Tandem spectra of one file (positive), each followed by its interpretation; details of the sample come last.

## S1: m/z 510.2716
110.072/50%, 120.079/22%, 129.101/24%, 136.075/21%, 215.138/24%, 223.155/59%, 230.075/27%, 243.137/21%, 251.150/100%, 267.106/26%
No confident formula. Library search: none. Eluted at 3.1 min.

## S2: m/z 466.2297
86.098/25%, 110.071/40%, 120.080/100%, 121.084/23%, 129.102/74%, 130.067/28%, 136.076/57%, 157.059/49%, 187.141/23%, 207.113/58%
C21H32N5O7+; most likely C21H31N5O7 as [M+H]+. No structure assigned. This scan alone may not settle the call. Confidence 0.80. Eluted at 3.1 min.
Chance of each structure for C21H31N5O7 [M+H]+: CC(C)C(NC(=O)C(Cc1ccccc1)NC(=O)C(CO)NC(=O)C(N)CC(N)=O)C(=O)O (in silico), p=0.11 | something else, p=0.89
Annotated peaks: 110.071 C5H8N3+ | 120.080 C8H10N+ | 129.102 C6H13N2O+ | 136.076 C8H10NO+ | 207.113 C11H15N2O2+

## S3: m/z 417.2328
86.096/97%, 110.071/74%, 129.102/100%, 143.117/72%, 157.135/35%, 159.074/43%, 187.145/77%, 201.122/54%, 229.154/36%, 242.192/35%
Low-mass fragments fit 129.102 C6H13N2O+, 110.071 C5H8N3+, 86.096 C5H12N+. No confident formula. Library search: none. Eluted at 3.1 min.

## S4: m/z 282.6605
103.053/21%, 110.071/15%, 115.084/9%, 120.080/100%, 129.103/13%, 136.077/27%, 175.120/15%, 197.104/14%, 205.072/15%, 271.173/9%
No confident formula. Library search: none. Eluted at 3.2 min.

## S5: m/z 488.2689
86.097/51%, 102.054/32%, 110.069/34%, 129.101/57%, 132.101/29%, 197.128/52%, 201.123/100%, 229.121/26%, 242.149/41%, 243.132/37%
Low-mass fragments fit 102.054 C4H8NO2+, 86.097 C5H12N+. No confident formula. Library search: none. Eluted at 3.2 min.

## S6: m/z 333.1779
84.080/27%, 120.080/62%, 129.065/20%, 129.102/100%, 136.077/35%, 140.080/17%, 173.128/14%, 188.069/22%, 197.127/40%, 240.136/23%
Low-mass fragments fit 173.128 C8H17N2O2+, 129.102 C6H13N2O+, 129.065 C5H9N2O2+, 120.080 C8H10N+, 84.080 C5H10N+. No confident formula. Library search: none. Eluted at 3.2 min.

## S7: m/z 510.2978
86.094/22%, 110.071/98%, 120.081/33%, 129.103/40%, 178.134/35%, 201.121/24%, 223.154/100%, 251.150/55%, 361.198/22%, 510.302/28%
Low-mass fragments fit 120.081 C8H10N+, 110.071 C5H8N3+. No confident formula. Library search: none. Eluted at 3.2 min.

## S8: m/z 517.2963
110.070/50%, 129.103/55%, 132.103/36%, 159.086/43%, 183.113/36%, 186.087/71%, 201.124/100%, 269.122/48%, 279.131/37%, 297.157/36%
C22H41N6O8+; most likely C22H40N6O8 as [M+H]+. No structure assigned. This scan alone may not settle the call. Confidence 0.82. Eluted at 3.2 min.
Annotated peaks: 110.070 C5H8N3+ | 159.086 C5H11N4O2+ | 183.113 C9H15N2O2+ | 186.087 C7H12N3O3+ | 201.124 C9H17N2O3+ | 269.122 C10H21O8+ | 297.157 C15H23NO5+•

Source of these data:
Sample origin: Homo sapiens
Mass spectrometer: maXis
Material: sputum
Method: Bruker maXis Impact II, C18 reversed-phase LC-MS/MS
Extract: ethyl acetate and methanol
Clinical group: cystic fibrosis
Data set: Longitudinal CF Sputum Samples
Tags: Cystic Fibrosis
